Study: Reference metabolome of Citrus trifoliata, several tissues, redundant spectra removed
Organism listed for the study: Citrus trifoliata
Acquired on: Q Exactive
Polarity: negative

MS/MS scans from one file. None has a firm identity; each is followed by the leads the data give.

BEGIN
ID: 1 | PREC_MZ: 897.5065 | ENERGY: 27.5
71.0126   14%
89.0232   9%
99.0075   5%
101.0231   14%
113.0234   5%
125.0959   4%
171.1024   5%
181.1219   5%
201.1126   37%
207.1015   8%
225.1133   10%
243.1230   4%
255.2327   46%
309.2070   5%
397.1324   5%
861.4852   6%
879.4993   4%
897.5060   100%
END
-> Mass differences fit 2 H2O to 861.4852. Small ions: 171.1024 C9H15O3-.

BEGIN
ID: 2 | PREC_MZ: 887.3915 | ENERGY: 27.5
71.0125   22%
73.0282   8%
83.0125   5%
85.0283   13%
87.0438   4%
101.0232   17%
113.0233   8%
161.0446   7%
177.0908   5%
231.1020   8% C14H15O3-
247.1339   14% C15H19O3-
289.1659   33% C14H25O6-
305.1757   19% C18H25O4-
331.1757   7% C16H27O7-
349.1653   100% C19H25O6-
350.1686   8%
375.2026   6% C18H31O8-
511.2179   23% C25H35O11-
END
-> Tentative composition C42H63O20-. Estimated probability 0.58.

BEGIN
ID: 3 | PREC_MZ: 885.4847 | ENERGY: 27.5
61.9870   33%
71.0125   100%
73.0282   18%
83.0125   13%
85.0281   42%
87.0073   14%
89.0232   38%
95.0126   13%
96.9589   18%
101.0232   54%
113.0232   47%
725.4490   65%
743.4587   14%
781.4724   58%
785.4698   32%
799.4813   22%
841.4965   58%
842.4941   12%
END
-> The ion is C45H73O17-.

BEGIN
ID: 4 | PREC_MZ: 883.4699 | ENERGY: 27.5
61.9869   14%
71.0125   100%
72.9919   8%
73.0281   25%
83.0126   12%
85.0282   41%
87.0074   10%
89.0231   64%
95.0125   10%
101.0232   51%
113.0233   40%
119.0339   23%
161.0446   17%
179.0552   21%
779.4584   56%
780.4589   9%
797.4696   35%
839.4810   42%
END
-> Mass differences fit CO2 to 839.4810, C3H2O3 to 797.4696.

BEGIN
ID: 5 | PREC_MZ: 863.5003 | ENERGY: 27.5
71.0125   17%
83.0489   4%
85.0282   4%
87.0076   5%
89.0231   15%
101.0232   13%
113.0232   7%
119.0337   4%
125.0233   6%
179.0552   4%
209.1176   100% C12H17O3-
210.1211   4%
227.1283   13% C12H19O4-
235.0818   5% C9H15O7-
255.2327   55% C16H31O2-
379.1241   8% C15H23O11-
397.1346   39% C15H25O12-
415.1450   9%
END
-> Tentative composition C43H75O17-. Estimated probability 0.62.

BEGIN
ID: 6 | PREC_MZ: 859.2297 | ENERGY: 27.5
93.0333   4%
111.0076   2%
117.0334   3%
134.0362   5%
137.0235   3%
149.0233   2%
151.0027   2%
193.0498   8%
268.0376   12% C15H8O5-•
269.0453   100% C15H9O5-
270.0488   6%
551.1198   2%
577.1555   15% C27H29O14-
859.2276   17% C40H43O21- precursor
END
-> Tentative composition C40H43O21-. Estimated probability 0.83.

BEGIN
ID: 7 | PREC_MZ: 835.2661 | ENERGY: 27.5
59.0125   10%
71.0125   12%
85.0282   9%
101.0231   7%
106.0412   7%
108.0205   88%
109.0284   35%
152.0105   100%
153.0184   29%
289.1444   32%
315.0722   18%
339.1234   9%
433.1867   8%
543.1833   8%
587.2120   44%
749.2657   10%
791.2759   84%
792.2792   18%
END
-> Mass differences fit C3H2O3 to 749.2657. Small ions: 108.0205 C4H2N3O-, 106.0412 C5H4N3-.

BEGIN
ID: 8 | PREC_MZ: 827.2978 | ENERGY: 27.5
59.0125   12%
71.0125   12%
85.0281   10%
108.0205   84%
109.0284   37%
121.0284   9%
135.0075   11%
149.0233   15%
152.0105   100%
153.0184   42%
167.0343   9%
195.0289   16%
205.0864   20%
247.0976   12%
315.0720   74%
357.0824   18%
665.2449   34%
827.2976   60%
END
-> Mass differences fit C6H10O5 to 665.2449. Small ions: 108.0205 C4H2N3O-.

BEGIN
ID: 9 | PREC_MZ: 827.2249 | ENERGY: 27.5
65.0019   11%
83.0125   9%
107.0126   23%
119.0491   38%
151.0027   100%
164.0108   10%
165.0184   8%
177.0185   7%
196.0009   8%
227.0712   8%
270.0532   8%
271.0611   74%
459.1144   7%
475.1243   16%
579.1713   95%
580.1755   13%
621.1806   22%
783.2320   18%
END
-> Ion C36H43O22-, likely [M-H]- of C36H44O22; structure open.

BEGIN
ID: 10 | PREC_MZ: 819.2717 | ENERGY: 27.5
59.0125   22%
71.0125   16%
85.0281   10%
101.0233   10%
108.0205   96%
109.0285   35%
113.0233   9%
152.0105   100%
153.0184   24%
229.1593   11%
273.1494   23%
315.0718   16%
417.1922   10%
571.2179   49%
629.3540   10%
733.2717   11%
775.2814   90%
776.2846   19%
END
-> Mass differences fit C3H2O3 to 733.2717. Small ions: 108.0205 C4H2N3O-.

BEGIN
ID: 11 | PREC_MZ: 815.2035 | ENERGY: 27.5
151.0025   4%
175.0027   2%
190.0261   5%
205.0500   3%
227.0344   10% C13H7O4-
255.0296   24%
256.0346   3%
283.0246   22%
284.0322   21% C15H8O6-•
285.0401   100% C15H9O6-
286.0435   5%
299.0558   9% C16H11O6-
353.0875   4% C16H17O9-
447.0925   16%
653.1502   33% C32H29O15- (C6H10O5 lost)
654.1535   4%
END
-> [M-H]- of C38H40O20; a weak lead is COc1cc(C=CC(=O)OCC2OC(Oc3cc(O)c4c(=O)c(OC5OC(CO)C(O)C(O)C5O)c(-c5ccc(O)cc5)oc4c3)C(O)C(O)C2O)cc(OC)c1O or something close to it. Estimated probability 0.52.
Chance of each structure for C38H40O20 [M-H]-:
- COc1cc(C=CC(=O)OCC2OC(Oc3cc(O)c4c(=O)c(OC5OC(CO)C(O)C(O)C5O)c(-c5ccc(O)cc5)oc4c3)C(O)C(O)C2O)cc(OC)c1O 0.07
- COc1cc(C=CC(=O)OCC2OC(Oc3c(-c4ccc(O)cc4)oc4cc(OC5OC(CO)C(O)C(O)C5O)cc(O)c4c3=O)C(O)C(O)C2O)cc(OC)c1O 0.06
- COc1cc(C=CC(=O)OC2C(Oc3c(-c4ccc(O)cc4)oc4cc(OC5OC(CO)C(O)C(O)C5O)cc(O)c4c3=O)OC(CO)C(O)C2O)cc(OC)c1O (in silico) 0.03
- none of these 0.84

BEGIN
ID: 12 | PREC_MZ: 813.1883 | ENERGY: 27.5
59.0125   27%
71.0125   20%
85.0283   12%
101.0232   10%
108.0205   15%
152.0107   18%
153.0184   9%
227.0346   15% C13H7O4-
255.0296   64%
283.0248   94%
284.0319   28%
285.0403   100% C15H9O6-
489.1034   47% C23H21O12-
520.2200   13%
521.2214   20%
531.1132   10%
769.1926   35%
770.1988   9%
END
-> Ion C38H37O20-, likely [M-H]- of C38H38O20; structure open. Estimated probability 0.79.

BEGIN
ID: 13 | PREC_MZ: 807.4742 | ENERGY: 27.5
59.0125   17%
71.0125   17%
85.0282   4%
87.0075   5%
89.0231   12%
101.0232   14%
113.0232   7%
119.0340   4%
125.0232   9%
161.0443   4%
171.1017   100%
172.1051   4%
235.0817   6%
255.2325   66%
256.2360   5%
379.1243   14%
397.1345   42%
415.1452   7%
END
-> Ion C40H71O16-, likely [M-H]- of C40H72O16; structure open.

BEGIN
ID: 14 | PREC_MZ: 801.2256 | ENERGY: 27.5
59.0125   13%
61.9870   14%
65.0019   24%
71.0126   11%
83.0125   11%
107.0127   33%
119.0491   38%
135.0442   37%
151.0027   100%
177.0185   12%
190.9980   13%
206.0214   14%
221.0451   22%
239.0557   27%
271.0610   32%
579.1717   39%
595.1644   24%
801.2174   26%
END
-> Tentative composition C38H41O19-.

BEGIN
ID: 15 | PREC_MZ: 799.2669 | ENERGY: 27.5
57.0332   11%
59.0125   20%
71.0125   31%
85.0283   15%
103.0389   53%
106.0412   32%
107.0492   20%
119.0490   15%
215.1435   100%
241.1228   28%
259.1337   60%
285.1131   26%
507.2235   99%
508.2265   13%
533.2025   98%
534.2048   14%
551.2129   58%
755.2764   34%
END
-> Small ions: 106.0412 C5H4N3-.

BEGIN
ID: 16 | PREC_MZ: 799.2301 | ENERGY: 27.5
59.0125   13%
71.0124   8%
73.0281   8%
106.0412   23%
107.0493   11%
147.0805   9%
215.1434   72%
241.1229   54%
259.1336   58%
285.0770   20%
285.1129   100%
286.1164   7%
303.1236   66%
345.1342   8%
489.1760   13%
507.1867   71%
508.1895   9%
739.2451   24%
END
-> Small ions: 106.0412 C5H4N3-.

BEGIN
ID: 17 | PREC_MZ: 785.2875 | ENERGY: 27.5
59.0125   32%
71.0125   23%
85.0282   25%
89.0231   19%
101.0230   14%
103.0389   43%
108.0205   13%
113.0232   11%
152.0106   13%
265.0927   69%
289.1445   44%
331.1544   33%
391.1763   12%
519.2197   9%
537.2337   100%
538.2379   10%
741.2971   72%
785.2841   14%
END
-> Small ions: 108.0205 C4H2N3O-.

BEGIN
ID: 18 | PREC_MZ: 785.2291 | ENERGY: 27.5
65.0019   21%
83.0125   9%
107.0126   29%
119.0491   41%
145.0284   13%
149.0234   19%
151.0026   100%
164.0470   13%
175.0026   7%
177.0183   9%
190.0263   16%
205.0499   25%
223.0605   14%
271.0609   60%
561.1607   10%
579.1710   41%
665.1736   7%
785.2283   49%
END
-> The ion is C38H41O18-.

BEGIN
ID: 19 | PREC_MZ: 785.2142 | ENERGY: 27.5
59.0125   6%
151.0028   5%
242.0216   6%
243.0298   8% C13H7O5-
255.0288   4%
270.0166   10%
271.0246   12%
285.0407   6% C15H9O6-
298.0112   3%
299.0194   14%
300.0272   29% C15H8O7-•
313.0352   31% C16H9O7-
314.0428   27% C16H10O7-•
315.0508   84% C16H11O7-
316.0545   6%
477.1035   4% C22H21O12-
623.1613   100% C28H31O16- (C6H10O5 lost)
624.1646   15%
END
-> [M-H]- of C34H42O21; a weak lead is COc1cc(-c2oc3cc(OC4OC(COC5OC(C)C(O)C(O)C5O)C(O)C(O)C4O)cc(O)c3c(=O)c2OC2OC(CO)C(O)C(O)C2O)ccc1O or something close to it. Estimated probability 0.53.

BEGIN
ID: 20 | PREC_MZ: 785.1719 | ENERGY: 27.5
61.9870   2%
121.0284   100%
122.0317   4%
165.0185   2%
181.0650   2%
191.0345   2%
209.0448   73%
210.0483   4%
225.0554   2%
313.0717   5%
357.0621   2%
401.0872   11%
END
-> Tentative composition C40H33O17-.

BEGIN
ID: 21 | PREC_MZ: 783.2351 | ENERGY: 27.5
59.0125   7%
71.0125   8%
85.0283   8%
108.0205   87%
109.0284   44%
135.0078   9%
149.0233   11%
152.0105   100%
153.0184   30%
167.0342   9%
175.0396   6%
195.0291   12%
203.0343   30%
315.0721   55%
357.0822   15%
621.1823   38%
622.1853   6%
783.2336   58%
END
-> Mass differences fit C6H10O5 to 621.1823. Small ions: 108.0205 C4H2N3O-.

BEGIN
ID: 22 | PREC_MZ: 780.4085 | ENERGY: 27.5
61.9869   14%
71.0237   6%
73.0393   4%
87.0550   4%
105.0180   5%
110.0347   4%
129.1022   8%
146.0603   14% C7H6N4-•
158.0601   5% C8H6N4-•
185.0709   5% C9H7N5-•
193.1338   12% C9H15N5-•
203.0819   18% C9H9N5O-•
210.1602   6% C9H18N6-•
217.0978   7% C12H13N2O2-
228.1715   10% C11H22N3O2-
281.1992   8% C14H25N4O2-
537.2830   5% C28H37N6O5-
780.4087   100% C43H54N7O7- precursor
END
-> Tentative composition C43H54N7O7-. Estimated probability 0.59.

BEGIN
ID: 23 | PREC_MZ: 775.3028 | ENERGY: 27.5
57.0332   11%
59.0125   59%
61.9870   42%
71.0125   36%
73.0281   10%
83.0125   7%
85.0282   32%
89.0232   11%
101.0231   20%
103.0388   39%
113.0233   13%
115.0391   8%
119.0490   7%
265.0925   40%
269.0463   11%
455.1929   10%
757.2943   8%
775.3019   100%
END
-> Mass differences fit H2O to 757.2943.

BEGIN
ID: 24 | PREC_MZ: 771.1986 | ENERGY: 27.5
59.0125   4%
151.0028   10%
199.0391   4%
227.0346   5% C13H7O4-
243.0295   5% C13H7O5-
255.0296   8%
271.0247   68%
272.0289   5%
285.0398   5%
299.0194   100%
300.0265   34%
301.0349   43% C15H9O7-
302.0381   3%
462.0799   13% C21H18O12-•
463.0875   7% C21H19O12-
609.1457   31% C27H29O16- (C6H10O5 lost)
610.1464   4%
771.1978   50% C33H39O21- precursor
END
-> [M-H]- of C33H40O21; a weak lead is Quercetin 3-galactoside-7-neohesperidoside, CC1OC(OC2C(Oc3cc(O)c4c(=O)c(OC5OC(CO)C(O)C(O)C5O)c(-c5ccc(O)c(O)c5)oc4c3)OC(CO)C(O)C2O)C(O)C(O)C1O or something close to it. Likely class: Flavonoids. Estimated probability 0.53.
Chance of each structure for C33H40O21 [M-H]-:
- CC1OC(Oc2c(-c3ccc(O)c(O)c3)oc3cc(OC4OC(CO)C(O)C(O)C4O)cc(O)c3c2=O)C(OC2OC(CO)C(O)C(O)C2O)C(O)C1O 0.20
- CC1OC(OC2C(Oc3c(-c4ccc(O)c(O)c4)oc4cc(OC5OC(CO)C(O)C(O)C5O)cc(O)c4c3=O)OC(CO)C(O)C2O)C(O)C(O)C1O 0.15
- Quercetin 3-galactoside-7-neohesperidoside, CC1OC(OC2C(Oc3cc(O)c4c(=O)c(OC5OC(CO)C(O)C(O)C5O)c(-c5ccc(O)c(O)c5)oc4c3)OC(CO)C(O)C2O)C(O)C(O)C1O 0.13
- quercetin 3-rutinoside-7-galactoside, CC1OC(OCC2OC(Oc3c(-c4ccc(O)c(O)c4)oc4cc(OC5OC(CO)C(O)C(O)C5O)cc(O)c4c3=O)C(O)C(O)C2O)C(O)C(O)C1O 0.12
- none of these 0.40

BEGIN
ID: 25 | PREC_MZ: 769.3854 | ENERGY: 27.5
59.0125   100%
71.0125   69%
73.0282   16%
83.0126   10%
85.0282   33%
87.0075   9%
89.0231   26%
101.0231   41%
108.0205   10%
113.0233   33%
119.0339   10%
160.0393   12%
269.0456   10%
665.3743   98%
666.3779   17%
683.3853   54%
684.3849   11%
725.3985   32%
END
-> Mass differences fit C3H2O3 to 683.3853. Small ions: 108.0205 C4H2N3O-.
